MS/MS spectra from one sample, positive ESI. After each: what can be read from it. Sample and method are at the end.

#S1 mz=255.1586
(55.0550 8) (C4H7+);(57.0342 28) (C3H5O+);(67.0549 51) (C5H7+);(69.0704 16) (C5H9+);(71.0135 5) (C3H3O2+);(71.0499 5) (C4H7O+);(79.0548 38) (C6H7+);(81.0339 5) (C5H5O+);(81.0705 25) (C6H9+);(83.0495 14) (C5H7O+);(83.0860 8) (C6H11+);(85.0654 8) (C5H9O+);(91.0547 13) (C7H7+);(93.0703 49) (C7H9+);(95.0494 5) (C6H7O+);(95.0858 12) (C7H11+);(97.0652 19) (C6H9O+);(97.1015 14) (C7H13+);(99.0806 5) (C6H11O+);(105.0700 4) (C8H9+);(107.0858 38) (C8H11+);(109.1014 10) (C8H13+);(117.0699 8) (C9H9+);(119.0854 15) (C9H11+);(121.1014 13) (C9H13+);(123.1168 4) (C9H15+);(131.0856 4);(133.1015 8) (C10H13+);(135.1168 100) (C10H15+);(137.0959 4) (C9H13O+);(145.1010 14) (C11H13+);(163.1118 12) (C11H15O+ (loss of C3H8O3));(181.1217 15);(197.0962 4);(219.1367 4);(255.1559 34)
Identity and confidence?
Likely formula C14H22O4 ([M+H]+, ion C14H23O4+). tR 3.9 min.

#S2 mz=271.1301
(91.0546 7) (C7H7+);(105.0704 3) (C8H9+);(119.0494 6) (C8H7O+);(121.0650 4) (C8H9O+);(131.0496 4) (C9H7O+);(147.0806 4) (C10H11O+);(153.0698 8) (C12H9+);(155.0856 7) (C12H11+);(157.1016 5) (C12H13+);(159.0810 8) (C11H11O+);(165.0695 22) (C13H9+);(167.0336 10);(171.1170 13) (C13H15+);(181.0644 5);(183.0805 32) (C13H11O+ (loss of C2H9NaO2));(183.1172 5) (C14H15+ (loss of CH5NaO3));(185.1315 6);(193.0645 11);(197.0947 4) (C12H14NaO+ (loss of C3H6O2));(199.1473 4);(211.0747 30);(221.0597 8);(225.0907 5);(225.1638 17);(239.0696 6);(247.0841 4);(253.1591 5);(271.1301 100) (C15H20NaO3+ (precursor))
What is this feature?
Likely formula C15H20O3 ([M+Na]+, ion C15H20NaO3+). Another ion of the same compound would help confirm this. tR 4.0 min.

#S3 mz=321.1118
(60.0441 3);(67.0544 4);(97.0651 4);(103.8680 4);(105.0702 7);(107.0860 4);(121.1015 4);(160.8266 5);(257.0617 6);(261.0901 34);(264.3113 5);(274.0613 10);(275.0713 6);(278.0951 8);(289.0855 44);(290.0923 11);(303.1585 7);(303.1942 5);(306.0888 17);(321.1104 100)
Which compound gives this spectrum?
Losses from the precursor: CH4O to 289.0855, C2H6O to 275.0713. By mass alone: 121.1015 C9H13+, 107.0860 C8H11+, 105.0702 C8H9+, 97.0651 C6H9O+, 67.0544 C5H7+, 60.0441 C2H6NO+. tR 4.0 min.

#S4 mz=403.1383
(107.0496 12) (C7H7O+);(131.0493 12) (C9H7O+);(132.0571 18) (C9H8O+•);(133.0282 21) (C8H5O2+);(133.0643 6) (C9H9O+);(137.0597 39) (C8H9O2+);(147.0440 13) (C9H7O2+);(149.0599 10) (C9H9O2+);(153.0547 6) (C8H9O3+);(160.0517 20) (C10H8O2+•);(161.0236 11) (C9H5O3+);(161.0595 35) (C10H9O2+);(163.0390 6) (C9H7O3+);(165.0546 91) (C9H9O3+);(167.0703 38) (C9H11O3+);(175.0397 7) (C10H7O3+);(177.0543 22) (C10H9O3+);(179.0709 10) (C10H11O3+);(180.0779 15) (C10H12O3+•);(181.0497 12) (C9H9O4+);(182.0934 7);(191.0703 38) (C11H11O3+);(192.0780 100) (C11H12O3+•);(193.0490 31) (C10H9O4+);(193.0849 12);(207.0652 8) (C11H11O4+);(210.0886 9);(219.0651 7) (C12H11O4+);(231.0636 8);(235.0747 6);(280.0736 9);(295.0960 16);(335.0922 7) (C20H15O5+ (loss of CH8O3));(353.1009 36);(367.1173 10);(385.1269 10)
Identity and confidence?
[M+H]+ of C21H22O8; a weak lead is Bilagrewin, COc1cc(C2Oc3cc(C=CC=O)cc(OC)c3OC2CO)cc(OC)c1O or something close to it. Class: Benzodioxanes. tR 4.1 min.
Chance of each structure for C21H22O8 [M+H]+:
Bilagrewin, COc1cc(C2Oc3cc(C=CC=O)cc(OC)c3OC2CO)cc(OC)c1O (0.24)
not listed (0.76)

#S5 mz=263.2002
(55.0549 7) (C4H7+);(67.0549 15) (C5H7+);(69.0706 11) (C5H9+);(71.0862 15) (C5H11+);(79.0547 19) (C6H7+);(81.0704 21) (C6H9+);(83.0860 10) (C6H11+);(91.0547 13) (C7H7+);(93.0703 26) (C7H9+);(95.0496 7) (C6H7O+);(95.0859 17) (C7H11+);(97.0652 13) (C6H9O+);(99.0808 18) (C6H11O+);(105.0703 13) (C8H9+);(107.0857 22) (C8H11+);(109.1012 10) (C8H13+);(111.0806 7) (C7H11O+);(119.0856 13) (C9H11+);(121.1013 25) (C9H13+);(131.0856 7) (C10H11+);(133.1011 17) (C10H13+);(135.1169 22) (C10H15+);(137.0960 7) (C9H13O+);(147.0801 7) (C10H11O+);(147.1167 16) (C11H15+);(149.0960 24) (C10H13O+);(149.1324 12) (C11H17+);(151.1116 10) (C10H15O+);(161.1321 10) (C12H17+);(165.1270 12) (C11H17O+ (loss of C6H10O));(175.0753 9);(203.1795 7) (C15H23+ (loss of C2H4O2));(217.1949 8) (C16H25+ (loss of CH2O2));(227.1788 7);(245.1895 16) (C17H25O+ (loss of H2O));(263.2002 100) (C17H27O2+ (precursor))
What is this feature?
A weak lead: FA 17:3;O, C17H28O3, [M+H-H2O]+. tR 4.1 min.

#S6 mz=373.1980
(57.0080 2);(57.0109 2);(121.0286 11) (C7H5O2+);(137.0600 3) (C8H9O2+);(151.0389 6) (C8H7O3+);(159.9550 2);(167.0703 3) (C9H11O3+);(177.0551 2) (C10H9O3+);(181.0493 4) (C9H9O4+);(183.2061 2);(214.0939 2);(281.8528 2);(355.1879 6) (C20H28NaO4+ (loss of H2O));(373.1982 100) (C20H30NaO5+ (precursor))
What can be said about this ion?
Likely formula C20H30O5 ([M+Na]+, ion C20H30NaO5+). tR 4.3 min.

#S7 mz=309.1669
(55.0549 3) (C4H7+);(67.0549 4) (C5H7+);(71.0861 5) (C5H11+);(79.0546 2) (C6H7+);(81.0705 5) (C6H9+);(91.0546 4) (C7H7+);(93.0703 5) (C7H9+);(95.0499 2) (C6H7O+);(95.0860 4) (C7H11+);(97.1016 5) (C7H13+);(99.0809 5) (C6H11O+);(105.0705 2) (C8H9+);(107.0495 4) (C7H7O+);(107.0859 4) (C8H11+);(111.0441 2) (C6H7O2+);(111.0806 2) (C7H11O+);(121.1016 3) (C9H13+);(123.0806 4) (C8H11O+);(125.0963 5) (C8H13O+);(131.0854 2) (C10H11+);(133.1015 3) (C10H13+);(137.0962 3) (C9H13O+);(147.0810 2) (C10H11O+);(149.0962 3) (C10H13O+);(151.0753 2) (C9H11O2+);(165.0909 2) (C10H13O2+);(171.1169 2) (C13H15+);(175.1119 3) (C12H15O+);(189.1118 3) (C9H17O4+);(193.1224 3) (C12H17O2+);(249.0911 4);(273.1852 6);(277.0859 11);(281.1177 5);(291.1949 15);(309.1671 100) (C15H26NaO5+ (precursor))
Identity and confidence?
Composition C15H26NaO5+; not identified further. Another ion of the same compound would help confirm this. tR 4.4 min.

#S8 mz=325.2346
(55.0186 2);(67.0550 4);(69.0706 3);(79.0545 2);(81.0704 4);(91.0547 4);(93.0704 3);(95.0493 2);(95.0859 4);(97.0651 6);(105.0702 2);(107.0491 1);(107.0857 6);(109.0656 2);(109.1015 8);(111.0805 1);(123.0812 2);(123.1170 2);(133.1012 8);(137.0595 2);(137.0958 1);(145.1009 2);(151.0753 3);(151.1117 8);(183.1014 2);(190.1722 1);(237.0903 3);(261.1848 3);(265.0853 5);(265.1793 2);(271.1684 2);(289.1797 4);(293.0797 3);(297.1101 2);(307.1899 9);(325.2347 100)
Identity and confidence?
By mass alone: 123.1170 C9H15+, 123.0812 C8H11O+, 111.0805 C7H11O+, 109.1015 C8H13+, 107.0857 C8H11+, 107.0491 C7H7O+, 105.0702 C8H9+, 97.0651 C6H9O+, 95.0859 C7H11+, 95.0493 C6H7O+, 93.0704 C7H9+, 91.0547 C7H7+, 81.0704 C6H9+, 79.0545 C6H7+. Possible markers: 91.0547 (benzyl or tropylium). tR 4.4 min.

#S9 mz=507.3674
(55.0550 31) (C4H7+);(67.0549 59) (C5H7+);(69.0705 43) (C5H9+);(71.0862 54) (C5H11+);(79.0546 27) (C6H7+);(81.0704 100) (C6H9+);(83.0861 36) (C6H11+);(91.0548 27) (C7H7+);(93.0704 56) (C7H9+);(95.0859 69) (C7H11+);(97.1015 34) (C7H13+);(99.0807 36) (C6H11O+);(105.0701 44) (C8H9+);(107.0858 46) (C8H11+);(109.1015 35) (C8H13+);(119.0855 40) (C9H11+);(121.1013 50) (C9H13+);(123.1168 21) (C9H15+);(125.0959 29) (C8H13O+);(131.0852 39) (C10H11+);(133.1011 35) (C10H13+);(135.1165 38) (C10H15+);(139.1117 44) (C9H15O+);(145.1011 32) (C11H13+);(147.1164 46) (C11H15+);(149.1323 25) (C11H17+);(151.1114 23) (C10H15O+);(157.1011 24) (C12H13+);(159.1165 23) (C12H15+);(177.1272 52) (C12H17O+);(277.2157 69);(295.2265 42) (C18H31O3+);(303.2339 22);(453.3359 25) (C30H45O3+ (loss of 3 H2O));(471.3464 33);(489.3571 60) (C30H49O5+ (loss of H2O))
Annotation?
Likely formula C30H50O6 ([M+H]+, ion C30H51O6+). tR 4.4 min.

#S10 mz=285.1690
(57.0342 14) (C3H5O+);(67.0548 15) (C5H7+);(79.0547 11) (C6H7+);(81.0341 56) (C5H5O+);(81.0702 17) (C6H9+);(83.0861 29) (C6H11+);(85.0289 23) (C4H5O2+);(91.0546 20) (C7H7+);(93.0703 11) (C7H9+);(95.0495 18) (C6H7O+);(95.0860 14) (C7H11+);(105.0703 13) (C8H9+);(109.1014 10) (C8H13+);(111.0807 16) (C7H11O+);(119.0855 16) (C9H11+);(121.1011 12) (C9H13+);(131.0855 10) (C10H11+);(133.1008 12) (C10H13+);(147.1169 19) (C11H15+);(157.1009 18) (C12H13+);(161.0597 23);(165.1273 12) (C11H17O+);(171.1166 13) (C13H15+);(175.1112 20) (C12H15O+);(183.1170 13) (C14H15+);(193.1224 60) (C12H17O2+ (loss of C3H8O3));(197.1329 24);(211.1322 37);(215.1422 10);(221.0596 22);(225.0911 38);(238.0611 10);(239.1791 40);(253.0859 100);(254.0921 12);(267.1737 12)
What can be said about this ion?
Composition C15H25O5+; not identified further. tR 4.5 min.
Chance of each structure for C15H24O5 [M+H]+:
O=C(CCCCCCCc1ccco1)OCC(O)CO (in silico) (0.11)
CCC=CCC1C(=O)CCC1CC(=O)OCC(O)CO (0.06)
CCC=CCC(O)C1CC2OC(CC(=O)OC)CC2O1 (0.05)
not listed (0.78)

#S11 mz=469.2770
(179.8168 7);(206.8907 7);(370.0124 8);(389.4334 8);(409.2575 38) (C21H38NaO6+ (loss of C2H4O2));(469.2799 100) (C23H42NaO8+ (precursor))
Best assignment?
Ion formula probably C23H42NaO8+. tR 4.7 min.

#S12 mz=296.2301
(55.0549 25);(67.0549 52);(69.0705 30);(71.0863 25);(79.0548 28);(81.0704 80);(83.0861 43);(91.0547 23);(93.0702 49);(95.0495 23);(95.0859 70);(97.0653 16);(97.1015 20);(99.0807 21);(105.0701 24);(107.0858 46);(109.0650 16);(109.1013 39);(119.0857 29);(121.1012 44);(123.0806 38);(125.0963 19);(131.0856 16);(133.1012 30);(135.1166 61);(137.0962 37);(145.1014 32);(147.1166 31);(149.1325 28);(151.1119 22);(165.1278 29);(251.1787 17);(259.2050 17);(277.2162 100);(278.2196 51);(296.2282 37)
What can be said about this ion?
Composition C18H31O3+; not identified further. The selected precursor is its M+1 isotope peak. tR 4.7 min.

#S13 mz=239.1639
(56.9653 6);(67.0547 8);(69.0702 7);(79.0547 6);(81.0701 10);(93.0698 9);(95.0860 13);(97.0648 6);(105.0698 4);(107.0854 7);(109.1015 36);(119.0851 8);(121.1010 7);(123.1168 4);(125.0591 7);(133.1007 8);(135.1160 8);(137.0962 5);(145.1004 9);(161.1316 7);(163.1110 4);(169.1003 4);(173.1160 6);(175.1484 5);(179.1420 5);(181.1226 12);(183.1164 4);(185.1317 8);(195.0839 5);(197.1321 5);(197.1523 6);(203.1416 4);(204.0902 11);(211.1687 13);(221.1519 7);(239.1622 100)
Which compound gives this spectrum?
Losses from the precursor: CO to 211.1687, 3 H2O to 185.1317, CH2O2 + H2O to 175.1484. By mass alone: 137.0962 C9H13O+, 123.1168 C9H15+, 121.1010 C9H13+, 109.1015 C8H13+, 107.0854 C8H11+, 105.0698 C8H9+, 97.0648 C6H9O+, 95.0860 C7H11+, 93.0698 C7H9+, 81.0701 C6H9+, 79.0547 C6H7+, 69.0702 C5H9+, 67.0547 C5H7+. tR 4.7 min.

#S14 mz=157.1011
(55.0186 5);(55.0550 42) (C4H7+);(56.9656 6);(57.0342 5);(57.0707 11) (C4H9+);(59.0498 4);(67.0549 11) (C5H7+ (loss of C7H6));(69.0342 5);(69.0706 88) (C5H9+ (loss of C7H4));(71.0498 5);(71.0862 18);(74.9382 6);(79.0548 23) (C6H7+ (loss of C6H6));(81.0705 19) (C6H9+ (loss of C6H4));(83.0497 47);(83.0859 16);(87.0445 4);(91.0545 5) (C7H7+ (loss of C5H6));(93.0703 38) (C7H9+ (loss of C5H4));(95.0860 25);(97.0081 4);(97.0653 24);(97.1016 39);(99.0807 7);(102.0915 9);(106.9922 5);(111.1175 4);(115.0547 4) (C9H7+ (loss of C3H6));(115.9642 17);(121.1014 18);(125.0026 11);(129.0700 34) (C10H9+ (loss of C2H4));(133.9744 8);(139.1117 44);(142.0776 24) (C11H10+•);(157.1012 100) (C12H13+ (precursor))
Best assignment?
Ion formula probably C12H13+. May be an in-source fragment. tR 4.7 min.

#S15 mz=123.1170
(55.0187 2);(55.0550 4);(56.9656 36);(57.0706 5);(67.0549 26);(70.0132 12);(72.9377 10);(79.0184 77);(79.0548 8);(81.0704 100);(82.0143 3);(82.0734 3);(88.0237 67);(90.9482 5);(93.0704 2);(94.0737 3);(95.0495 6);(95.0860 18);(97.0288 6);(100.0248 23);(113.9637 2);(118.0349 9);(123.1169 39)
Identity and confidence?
Ion formula probably C9H15+. tR 4.8 min.

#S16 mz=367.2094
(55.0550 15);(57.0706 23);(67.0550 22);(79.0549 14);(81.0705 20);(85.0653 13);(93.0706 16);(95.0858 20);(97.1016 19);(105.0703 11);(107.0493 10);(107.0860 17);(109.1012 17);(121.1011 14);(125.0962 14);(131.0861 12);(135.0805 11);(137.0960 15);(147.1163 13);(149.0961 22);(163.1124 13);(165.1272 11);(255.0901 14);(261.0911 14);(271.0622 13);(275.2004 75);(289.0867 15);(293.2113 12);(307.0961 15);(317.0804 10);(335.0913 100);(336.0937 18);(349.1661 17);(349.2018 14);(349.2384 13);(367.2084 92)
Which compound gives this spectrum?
By mass alone: 163.1124 C11H15O+, 149.0961 C10H13O+, 137.0960 C9H13O+, 135.0805 C9H11O+, 131.0861 C10H11+, 125.0962 C8H13O+, 121.1011 C9H13+, 109.1012 C8H13+, 107.0860 C8H11+, 107.0493 C7H7O+, 105.0703 C8H9+, 97.1016 C7H13+, 95.0858 C7H11+, 85.0653 C5H9O+, 81.0705 C6H9+. tR 4.8 min.

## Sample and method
Instrument: Q Exactive
Method: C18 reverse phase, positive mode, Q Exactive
Run type: blank
Title: ONR Primary - Stool and Plasma
